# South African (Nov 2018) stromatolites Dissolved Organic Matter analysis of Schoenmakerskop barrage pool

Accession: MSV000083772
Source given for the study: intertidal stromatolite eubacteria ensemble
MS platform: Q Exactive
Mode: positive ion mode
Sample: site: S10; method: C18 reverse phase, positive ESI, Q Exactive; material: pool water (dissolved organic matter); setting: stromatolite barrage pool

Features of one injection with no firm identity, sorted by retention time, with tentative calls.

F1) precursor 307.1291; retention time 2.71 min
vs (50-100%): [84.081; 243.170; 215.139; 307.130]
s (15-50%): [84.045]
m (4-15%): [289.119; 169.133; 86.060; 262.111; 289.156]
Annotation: Best ion formula, uncertain: C15H19N2O5+.

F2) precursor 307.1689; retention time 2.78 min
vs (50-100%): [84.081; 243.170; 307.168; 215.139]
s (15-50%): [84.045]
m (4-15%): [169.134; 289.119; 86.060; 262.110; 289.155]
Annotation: Formula candidates: C13H27N2O4S+ (score 0.89, explains 76%). Top candidate: [M+H]+ of C13H26N2O4S. Under C13H27N2O4S+: fragment formulas: 262.110 C11H20NO4S+, 243.170 C12H23N2O3+, 215.139 C10H19N2O3+, 169.134 C9H17N2O+, 86.060 C4H8NO+, 84.081 C5H10N+, 84.045 C4H6NO+. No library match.

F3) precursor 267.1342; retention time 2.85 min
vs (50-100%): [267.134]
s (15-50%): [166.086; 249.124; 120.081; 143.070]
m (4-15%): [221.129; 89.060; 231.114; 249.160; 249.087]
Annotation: Tentatively H-Thr-Phe-OH, CC(O)C(N)C(=O)NC(Cc1ccccc1)C(=O)O or a related isomer (C13H18N2O4, [M+H]+). Likely class: Carboxylic acids and derivatives. Confidence 0.54.
Chance of each structure for C13H18N2O4 [M+H]+: H-Thr-Phe-OH, CC(O)C(N)C(=O)NC(Cc1ccccc1)C(=O)O, p=20% | NCC(O)CC(=O)NC(Cc1ccccc1)C(=O)O (in silico), p=4% | none of these, p=76%
Annotated peaks: 89.060 = C4H9O2+ (loss of C9H10N2O2) | 120.081 = C8H10N+ (loss of C5H9NO4) | 143.070 = C7H11O3+ (loss of C6H8N2O) | 166.086 = C9H12NO2+ (loss of C4H7NO2) | 221.129 = C12H17N2O2+ (loss of CH2O2) | 249.124 = C13H17N2O3+ (loss of H2O) | 267.134 = C13H19N2O4+ (precursor)

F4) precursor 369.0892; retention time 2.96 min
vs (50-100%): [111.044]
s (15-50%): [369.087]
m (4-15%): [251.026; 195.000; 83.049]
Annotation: Formula candidates: C10H17N4O11+ (score 0.65, explains 81%). Top candidate: [M+H]+ of C10H16N4O11. Under C10H17N4O11+: fragments: 251.026 C5H7N4O8+, 111.044 C6H7O2+, 83.049 C5H7O+. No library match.

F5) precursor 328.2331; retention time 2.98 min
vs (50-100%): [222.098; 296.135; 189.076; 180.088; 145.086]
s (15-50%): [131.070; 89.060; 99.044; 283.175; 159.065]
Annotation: Best ion formula, uncertain: C14H34NO7+. A better scan would help confirm this.

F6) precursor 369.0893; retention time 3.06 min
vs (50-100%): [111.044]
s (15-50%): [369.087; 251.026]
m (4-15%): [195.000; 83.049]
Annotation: Formula candidates: C20H18O5P+ (score 0.70, explains 77%). Top candidate: [M+H]+ of C20H17O5P. Under C20H18O5P+: assigned ions: 111.044 C6H7O2+, 83.049 C5H7O+. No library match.

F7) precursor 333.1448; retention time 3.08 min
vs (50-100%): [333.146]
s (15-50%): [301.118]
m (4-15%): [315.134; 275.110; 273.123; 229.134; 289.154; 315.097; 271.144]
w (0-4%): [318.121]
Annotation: Ion C17H21N2O5+, likely [M+H]+ of C17H20N2O5; structure open. Confidence 0.89.
Annotated peaks: 229.134 = C14H17N2O+ (loss of C3H4O4) | 271.144 = C16H19N2O2+ (loss of CH2O3) | 273.123 = C15H17N2O3+ (loss of C2H4O2) | 289.154 = C16H21N2O3+ (loss of CO2) | 301.118 = C16H17N2O4+ (loss of CH4O) | 315.134 = C17H19N2O4+ (loss of H2O) | 318.121 = C16H18N2O5+• | 333.146 = C17H21N2O5+ (precursor)

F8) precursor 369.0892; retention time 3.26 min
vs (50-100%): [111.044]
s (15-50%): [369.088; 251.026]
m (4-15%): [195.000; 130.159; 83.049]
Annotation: Formula candidates: C10H17N4O11+ (score 0.62, explains 76%). Top candidate: [M+H]+ of C10H16N4O11. Under C10H17N4O11+: main product ions: 251.026 C5H7N4O8+, 111.044 C6H7O2+, 83.049 C5H7O+. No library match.
